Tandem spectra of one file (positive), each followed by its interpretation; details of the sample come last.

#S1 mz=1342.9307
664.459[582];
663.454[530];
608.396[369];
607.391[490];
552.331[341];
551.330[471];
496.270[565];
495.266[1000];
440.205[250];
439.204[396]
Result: Ion formula probably C84H130NO8P2+. Another ion of the same compound would help confirm this. Much of the strong signal is not assigned to this ion. Observed at 7.6 min.

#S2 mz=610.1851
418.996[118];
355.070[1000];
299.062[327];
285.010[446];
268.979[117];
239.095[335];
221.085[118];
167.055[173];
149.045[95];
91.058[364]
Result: Reads as siloxane background ion. Observed at 7.3 min.

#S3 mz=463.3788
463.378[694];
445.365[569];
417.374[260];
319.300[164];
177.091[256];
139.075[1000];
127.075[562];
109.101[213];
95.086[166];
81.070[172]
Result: Likely formula C29H50O4 ([M+H]+, ion C29H51O4+). Observed at 6.0 min.
Peaks:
  81.070 C6H9+
  95.086 C7H11+
  109.101 C8H13+
  127.075 C7H11O2+
  139.075 C8H11O2+
  177.091 C11H13O2+
  319.300 C22H39O+
  417.374 C28H49O2+ loss of CH2O2
  463.378 C29H51O4+ precursor
Chance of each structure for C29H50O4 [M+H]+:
  Alpha-Tocospiro A, CC(=O)C1(O)C(C)=C(C)C(=O)C12CCC(C)(CCCC(C)CCCC(C)CCCC(C)C)O2 (0.15)
  CC(=O)C12OC(C)(CCCC(C)CCCC(C)CCCC(C)C)CCC1(O)C(=O)C(C)=C2C (0.09)
  CC1=C(CCC(C)(O)CCCC(C)CCCC(C)CCCC(C)C)C(=O)C2(C)OC2(C)C1=O (0.05)
  CC1=C(C)C(=O)C2(C)OC(C)(CCCC(C)CCCC(C)CCCC(C)C)CCC2(O)C1=O (0.04)
  CC1=C(C)C(=O)C2(CCC(C)(O)CCCC(C)CCCC(C)CCCC(C)C)OC2(C)C1=O (0.04)
  not listed (0.63)

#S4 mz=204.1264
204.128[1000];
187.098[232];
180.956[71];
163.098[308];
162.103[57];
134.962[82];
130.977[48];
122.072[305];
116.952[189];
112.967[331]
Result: No annotation. Observed at 7.7 min.

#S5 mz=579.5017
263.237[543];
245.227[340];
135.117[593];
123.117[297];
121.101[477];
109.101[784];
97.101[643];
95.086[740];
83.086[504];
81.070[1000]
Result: Ion formula probably C36H67O5+. Another ion of the same compound would help confirm this. Observed at 6.4 min.
Peaks:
  81.070 C6H9+
  83.086 C6H11+
  95.086 C7H11+
  97.101 C7H13+
  109.101 C8H13+
  121.101 C9H13+
  123.117 C9H15+
  135.117 C10H15+
  245.227 C18H29+
  263.237 C18H31O+

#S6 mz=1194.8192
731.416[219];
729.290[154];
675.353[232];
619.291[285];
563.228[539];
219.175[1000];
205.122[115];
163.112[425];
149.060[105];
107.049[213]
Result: [M+NH4]+ of C73H108O12, probably Antioxidant 1010, CC(C)(C)c1cc(CCC(=O)OCC(COC(=O)CCc2cc(C(C)(C)C)c(O)c(C(C)(C)C)c2)(COC(=O)CCc2cc(C(C)(C)C)c(O)c(C(C)(C)C)c2)COC(=O)CCc2cc(C(C)(C)C)c(O)c(C(C)(C)C)c2)cc(C(C)(C)C)c1O. Observed at 6.7 min.
Peaks:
  107.049 C7H7O+ hydroxybenzyl
  149.060 C9H9O2+
  163.112 C11H15O+
  205.122 C13H17O2+
  219.175 C15H23O+
  675.353 C40H51O9+
  729.290 C41H45O12+
  731.416 C44H59O9+
Chance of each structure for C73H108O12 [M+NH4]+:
  Antioxidant 1010, CC(C)(C)c1cc(CCC(=O)OCC(COC(=O)CCc2cc(C(C)(C)C)c(O)c(C(C)(C)C)c2)(COC(=O)CCc2cc(C(C)(C)C)c(O)c(C(C)(C)C)c2)COC(=O)CCc2cc(C(C)(C)C)c(O)c(C(C)(C)C)c2)cc(C(C)(C)C)c1O (0.85)
  not listed (0.15)

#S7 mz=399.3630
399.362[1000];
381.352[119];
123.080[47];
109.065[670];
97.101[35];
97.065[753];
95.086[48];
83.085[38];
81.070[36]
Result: [M+H]+ of C28H46O; best candidate, uncertain: campest-4-en-3-one, CC(C)C(C)CCC(C)C1CCC2C3CCC4=CC(=O)CCC4(C)C3CCC12C. Class: Steroids and steroid derivatives. Observed at 7.2 min.
Peaks:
  81.070 C6H9+
  83.085 C6H11+
  95.086 C7H11+
  97.065 C6H9O+
  97.101 C7H13+
  109.065 C7H9O+
  123.080 C8H11O+
  381.352 C28H45+ loss of H2O
  399.362 C28H47O+ precursor
Chance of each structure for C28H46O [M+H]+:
  campest-4-en-3-one, CC(C)C(C)CCC(C)C1CCC2C3CCC4=CC(=O)CCC4(C)C3CCC12C (0.69)
  CCC(C)CCCC(C)C1CCC2C3CCC4=CC(=O)CCC4(C)C3CCC12C (0.03)
  not listed (0.28)

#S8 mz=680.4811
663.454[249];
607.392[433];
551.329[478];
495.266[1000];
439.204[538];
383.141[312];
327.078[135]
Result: [M+NH4]+ of C42H63O4P, probably Tris(2,4-di-tert-butylphenyl)phosphate, CC(C)(C)c1ccc(OP(=O)(Oc2ccc(C(C)(C)C)cc2C(C)(C)C)Oc2ccc(C(C)(C)C)cc2C(C)(C)C)c(C(C)(C)C)c1. Class: Organic phosphoric acids and derivatives. Observed at 7.6 min.
Peaks:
  327.078 C18H16O4P+
  383.141 C22H24O4P+
  439.204 C26H32O4P+
  495.266 C30H40O4P+
  551.329 C34H48O4P+
  607.392 C38H56O4P+ loss of C4H11N
  663.454 C42H64O4P+ loss of NH3
Chance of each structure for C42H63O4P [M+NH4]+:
  Tris(2,4-di-tert-butylphenyl)phosphate, CC(C)(C)c1ccc(OP(=O)(Oc2ccc(C(C)(C)C)cc2C(C)(C)C)Oc2ccc(C(C)(C)C)cc2C(C)(C)C)c(C(C)(C)C)c1 (0.84)
  not listed (0.16)

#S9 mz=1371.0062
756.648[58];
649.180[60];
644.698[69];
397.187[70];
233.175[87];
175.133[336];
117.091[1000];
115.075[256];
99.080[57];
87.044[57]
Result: [M+NH4]+ of C69H140O24; best candidate, uncertain: CC(O)COC(C)COC(C)COC(C)COC(C)COC(C)COC(C)COC(C)COC(C)COC(C)COC(C)COC(C)COC(C)COC(C)COC(C)COC(C)COC(C)COC(C)COC(C)COC(C)COC(C)COC(C)COC(C)CO. Observed at 6.0 min.
Peaks:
  87.044 C4H7O2+
  99.080 C6H11O+
  115.075 C6H11O2+
  117.091 C6H13O2+
  175.133 C9H19O3+
  233.175 C12H25O4+
  397.187 C20H29O8+
Chance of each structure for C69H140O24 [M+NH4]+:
  CC(O)COC(C)COC(C)COC(C)COC(C)COC(C)COC(C)COC(C)COC(C)COC(C)COC(C)COC(C)COC(C)COC(C)COC(C)COC(C)COC(C)COC(C)COC(C)COC(C)COC(C)COC(C)COC(C)CO (0.64)
  not listed (0.36)

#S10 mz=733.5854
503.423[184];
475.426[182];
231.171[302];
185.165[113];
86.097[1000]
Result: Likely formula C42H76N4O6 ([M+H]+, ion C42H77N4O6+). Observed at 6.3 min.
Peaks:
  86.097 C5H12N+
  185.165 C10H21N2O+
  231.171 C11H23N2O3+
  475.426 C30H55N2O2+
  503.423 C31H55N2O3+

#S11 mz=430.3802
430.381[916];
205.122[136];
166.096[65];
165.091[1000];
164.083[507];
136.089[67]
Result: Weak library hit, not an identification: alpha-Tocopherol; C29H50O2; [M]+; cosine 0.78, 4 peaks. Observed at 7.0 min.

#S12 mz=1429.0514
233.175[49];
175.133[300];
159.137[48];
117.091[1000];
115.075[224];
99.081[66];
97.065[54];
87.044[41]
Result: [M+NH4]+ of C72H146O25; best candidate, uncertain: CC(O)COC(C)COC(C)COC(C)COC(C)COC(C)COC(C)COC(C)COC(C)COC(C)COC(C)COC(C)COC(C)COC(C)COC(C)COC(C)COC(C)COC(C)COC(C)COC(C)COC(C)COC(C)COC(C)COC(C)CO. Observed at 6.1 min.
Peaks:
  87.044 C4H7O2+
  97.065 C6H9O+
  99.081 C6H11O+
  115.075 C6H11O2+
  117.091 C6H13O2+
  175.133 C9H19O3+
  233.175 C12H25O4+
Chance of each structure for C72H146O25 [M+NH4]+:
  CC(O)COC(C)COC(C)COC(C)COC(C)COC(C)COC(C)COC(C)COC(C)COC(C)COC(C)COC(C)COC(C)COC(C)COC(C)COC(C)COC(C)COC(C)COC(C)COC(C)COC(C)COC(C)COC(C)COC(C)CO (0.63)
  not listed (0.37)

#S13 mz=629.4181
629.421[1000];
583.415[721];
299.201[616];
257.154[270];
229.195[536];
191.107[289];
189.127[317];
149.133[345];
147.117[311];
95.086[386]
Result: Ion formula probably C41H57O5+. Observed at 6.1 min.
Peaks:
  95.086 C7H11+
  147.117 C11H15+
  149.133 C11H17+
  189.127 C13H17O+
  191.107 C12H15O2+
  229.195 C17H25+
  257.154 C17H21O2+
  299.201 C20H27O2+
  583.415 C40H55O3+ loss of CH2O2
  629.421 C41H57O5+ precursor

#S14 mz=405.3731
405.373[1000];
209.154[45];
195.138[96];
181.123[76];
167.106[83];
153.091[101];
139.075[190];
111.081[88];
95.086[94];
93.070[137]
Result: Ion formula probably C27H49O2+. This scan alone may not settle the call. Observed at 6.8 min.
Peaks:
  93.070 C7H9+
  95.086 C7H11+
  111.081 C7H11O+
  139.075 C8H11O2+
  153.091 C9H13O2+
  167.106 C10H15O2+
  181.123 C11H17O2+
  195.138 C12H19O2+
  209.154 C13H21O2+
  405.373 C27H49O2+ precursor

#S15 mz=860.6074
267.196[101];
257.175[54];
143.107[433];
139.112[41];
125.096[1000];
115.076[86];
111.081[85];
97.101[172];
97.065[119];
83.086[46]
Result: Small ions: 143.107 C8H15O2+, 125.096 C8H13O+, 115.076 C6H11O2+, 111.081 C7H11O+, 97.101 C7H13+, 97.065 C6H9O+. Observed at 6.1 min.

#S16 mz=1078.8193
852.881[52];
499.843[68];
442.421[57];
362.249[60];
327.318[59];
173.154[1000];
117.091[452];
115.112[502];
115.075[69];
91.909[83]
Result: Small ions: 173.154 C10H21O2+, 115.112 C7H15O+, 115.075 C6H11O2+. Observed at 6.1 min.

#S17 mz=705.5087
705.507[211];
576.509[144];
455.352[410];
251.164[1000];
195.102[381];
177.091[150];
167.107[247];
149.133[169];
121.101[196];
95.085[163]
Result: Ion formula probably C45H69O6+. Observed at 6.5 min.
Peaks:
  95.085 C7H11+
  121.101 C9H13+
  149.133 C11H17+
  167.107 C10H15O2+
  177.091 C11H13O2+
  195.102 C11H15O3+
  251.164 C15H23O3+
  455.352 C30H47O3+
  705.507 C45H69O6+ precursor
Chance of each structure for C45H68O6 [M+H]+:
  CC(C)CC1CC2(CCC3C(CC(C)C)C4=C(OC3(C)CCC3C2CC3(C)C)C(C)(C)C(=O)C(C)(C)C4=O)OC2=C1C(=O)C(C)(C)C(=O)C2(C)C (0.12)
  not listed (0.88)

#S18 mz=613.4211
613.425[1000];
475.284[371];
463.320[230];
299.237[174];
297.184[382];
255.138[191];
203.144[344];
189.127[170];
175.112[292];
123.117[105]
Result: Small ions: 123.117 C9H15+. Observed at 6.1 min.

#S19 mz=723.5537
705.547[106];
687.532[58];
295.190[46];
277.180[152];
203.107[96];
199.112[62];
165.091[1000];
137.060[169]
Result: Ranked ion formulas (unconfirmed): C41H75N2O8+ 0.64; C46H75O6+ 0.35. The first would be C41H74N2O8 as [M+H]+. Under C41H75N2O8+: assigned ions: 687.532 C41H71N2O6+, 295.190 C17H27O4+, 277.180 C17H25O3+, 203.107 C13H15O2+, 199.112 C14H15O+, 165.091 C10H13O2+, 137.060 C8H9O2+. Observed at 6.6 min.

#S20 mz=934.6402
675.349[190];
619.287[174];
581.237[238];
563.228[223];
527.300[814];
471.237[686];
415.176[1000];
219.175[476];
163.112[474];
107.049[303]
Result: [M+NH4]+ of C56H84O10, probably CC(C)(C)c1cc(CCC(=O)OCC(CO)(COC(=O)CCc2cc(C(C)(C)C)c(O)c(C(C)(C)C)c2)COC(=O)CCc2cc(C(C)(C)C)c(O)c(C(C)(C)C)c2)cc(C(C)(C)C)c1O. Observed at 6.0 min.
Peaks:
  107.049 C7H7O+ hydroxybenzyl
  163.112 C11H15O+
  219.175 C15H23O+
  415.176 C23H27O7+
  471.237 C27H35O7+
  527.300 C31H43O7+
  581.237 C32H37O10+
Chance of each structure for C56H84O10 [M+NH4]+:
  CC(C)(C)c1cc(CCC(=O)OCC(CO)(COC(=O)CCc2cc(C(C)(C)C)c(O)c(C(C)(C)C)c2)COC(=O)CCc2cc(C(C)(C)C)c(O)c(C(C)(C)C)c2)cc(C(C)(C)C)c1O (0.74)
  not listed (0.26)

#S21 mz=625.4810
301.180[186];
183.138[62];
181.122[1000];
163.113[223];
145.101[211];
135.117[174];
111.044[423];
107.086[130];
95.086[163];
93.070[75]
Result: Small ions: 163.113 C11H15O+, 145.101 C11H13+, 135.117 C10H15+, 111.044 C6H7O2+, 107.086 C8H11+, 95.086 C7H11+, 93.070 C7H9+. Ranked ion formulas (unconfirmed): C33H70O8P+ 0.19; C40H65O5+ 0.13; C35H65N2O7+ 0.10. Observed at 6.5 min.

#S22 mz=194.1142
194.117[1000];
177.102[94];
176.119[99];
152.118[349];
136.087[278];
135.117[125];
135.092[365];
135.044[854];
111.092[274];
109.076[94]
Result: Small ions: 135.092 C8H11N2+. Observed at 7.7 min.

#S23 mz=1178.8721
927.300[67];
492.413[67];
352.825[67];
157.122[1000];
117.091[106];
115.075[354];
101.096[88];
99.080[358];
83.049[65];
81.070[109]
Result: Small ions: 157.122 C9H17O2+, 117.091 C6H13O2+, 115.075 C6H11O2+, 101.096 C6H13O+, 99.080 C6H11O+, 83.049 C5H7O+, 81.070 C6H9+. Observed at 6.0 min.

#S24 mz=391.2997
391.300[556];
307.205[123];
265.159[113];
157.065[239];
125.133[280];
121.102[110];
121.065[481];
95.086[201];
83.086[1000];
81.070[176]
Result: Ion formula probably C28H39O+. Class: Steroids and steroid derivatives. Observed at 6.4 min.
Peaks:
  81.070 C6H9+
  83.086 C6H11+
  95.086 C7H11+
  121.065 C8H9O+
  121.102 C9H13+
  125.133 C9H17+
  157.065 C11H9O+
  265.159 C19H21O+
  307.205 C22H27O+ loss of C6H12
  391.300 C28H39O+ precursor

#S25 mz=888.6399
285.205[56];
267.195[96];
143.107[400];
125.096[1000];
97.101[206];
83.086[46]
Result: Small ions: 143.107 C8H15O2+, 125.096 C8H13O+, 97.101 C7H13+. Observed at 6.4 min.

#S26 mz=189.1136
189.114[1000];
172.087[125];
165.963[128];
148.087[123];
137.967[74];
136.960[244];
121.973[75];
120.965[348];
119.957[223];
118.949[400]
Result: Reads as inorganic or metal-containing ion. Observed at 7.7 min.

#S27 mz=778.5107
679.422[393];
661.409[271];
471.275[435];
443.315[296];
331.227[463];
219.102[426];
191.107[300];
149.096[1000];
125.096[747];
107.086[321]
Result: Likely formula C43H68O11 ([M+NH4]+, ion C43H72NO11+). Observed at 6.6 min.
Peaks:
  107.086 C8H11+
  125.096 C8H13O+
  149.096 C10H13O+
  191.107 C12H15O2+
  219.102 C13H15O3+
  331.227 C21H31O3+
  443.315 C28H43O4+
  471.275 C28H39O6+
  661.409 C41H57O7+
  679.422 C41H59O8+ loss of C2H13NO3
Chance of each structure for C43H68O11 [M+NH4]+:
  CCC1(C2OC(C3OC(O)(CO)C(C)CC3C)CC2C)CCC(C2(C)CCC3(CC(OCc4ccccc4)C(C)C(C(C)C(OC)C(C)C(=O)O)O3)O2)O1 (0.13)
  CCC1(C2OC(C3OC(O)(CO)C(C)CC3C)CC2C)CCC(C2(C)CCC3(CC(O)C(C)C(C(C)C(OC)C(C)C(=O)OCc4ccccc4)O3)O2)O1 (0.06)
  not listed (0.81)

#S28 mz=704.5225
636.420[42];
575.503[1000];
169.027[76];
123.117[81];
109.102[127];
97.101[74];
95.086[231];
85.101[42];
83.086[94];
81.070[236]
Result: [M+NH4]+ of C38H71O8P; a weak lead is CCCCCC=CCC=CCCCCCCCC(=O)OC(COC(=O)CCCCCCCCCCCCCCC)COP(=O)(O)OC or something close to it. Class: Glycerophospholipids. Observed at 7.7 min.
Peaks:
  81.070 C6H9+
  83.086 C6H11+
  85.101 C6H13+
  95.086 C7H11+
  97.101 C7H13+
  109.102 C8H13+
  123.117 C9H15+
  169.027 C4H10O5P+
  575.503 C37H67O4+
Chance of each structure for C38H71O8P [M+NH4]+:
  CCCCCC=CCC=CCCCCCCCC(=O)OC(COC(=O)CCCCCCCCCCCCCCC)COP(=O)(O)OC (0.55)
  CCCCCC=CCC=CCCCCCCCC(=O)OCC(COP(=O)(O)OC)OC(=O)CCCCCCCCCCCCCCC (in silico) (0.04)
  CCCCCC=CCCCCCCCC(=O)OCC(COP(=O)(O)OC)OC(=O)CCCCCCCC=CCCCCCCCCC (0.03)
  not listed (0.38)

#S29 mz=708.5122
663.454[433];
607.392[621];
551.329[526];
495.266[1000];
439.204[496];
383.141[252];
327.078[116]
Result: Precursor loses C2H7N to 663.454. Ranked ion formulas (unconfirmed): C44H71NO4P+ 0.12. Observed at 7.6 min.

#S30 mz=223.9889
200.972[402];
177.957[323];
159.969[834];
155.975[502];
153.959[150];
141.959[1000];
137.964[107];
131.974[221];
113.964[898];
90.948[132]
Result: Reads as inorganic or metal-containing ion. Observed at 7.7 min.

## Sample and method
Listed for the study as a whole: Pseudomonas, Bacillus, Melon
Instrument: Q Exactive
Study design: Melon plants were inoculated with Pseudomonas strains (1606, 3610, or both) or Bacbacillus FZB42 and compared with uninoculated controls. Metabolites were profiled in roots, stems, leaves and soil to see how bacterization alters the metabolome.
Material: soil
Treatment: Pseudomonas 3610
Dataset: bacterized plants
Tags: Bacterized plants
